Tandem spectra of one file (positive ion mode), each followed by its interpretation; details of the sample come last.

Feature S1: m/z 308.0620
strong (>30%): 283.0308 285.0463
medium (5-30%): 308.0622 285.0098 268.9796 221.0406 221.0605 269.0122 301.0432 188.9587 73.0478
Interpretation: Likely metal adduct ion. It comes off at 0.1 min.

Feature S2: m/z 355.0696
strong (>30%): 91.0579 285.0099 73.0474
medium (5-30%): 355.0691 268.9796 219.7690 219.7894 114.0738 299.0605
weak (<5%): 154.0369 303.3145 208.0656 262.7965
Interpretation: Likely siloxane background ion. It comes off at 0.1 min.

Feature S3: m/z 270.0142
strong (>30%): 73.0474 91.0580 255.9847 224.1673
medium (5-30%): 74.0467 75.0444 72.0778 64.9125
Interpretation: Likely siloxane background ion. It comes off at 0.1 min.

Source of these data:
Source given for the study: environmental samples
Instrument: Q Exactive HF
Preparation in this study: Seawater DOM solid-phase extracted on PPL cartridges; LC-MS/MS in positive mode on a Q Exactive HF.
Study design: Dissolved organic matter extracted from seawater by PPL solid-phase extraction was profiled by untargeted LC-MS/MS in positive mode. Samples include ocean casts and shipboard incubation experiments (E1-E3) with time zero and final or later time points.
Run details: method: LC-MS/MS positive mode, Q Exactive HF; extract: PPL solid-phase extraction; material: seawater dissolved organic matter; setting: incubation experiment E1
Dataset: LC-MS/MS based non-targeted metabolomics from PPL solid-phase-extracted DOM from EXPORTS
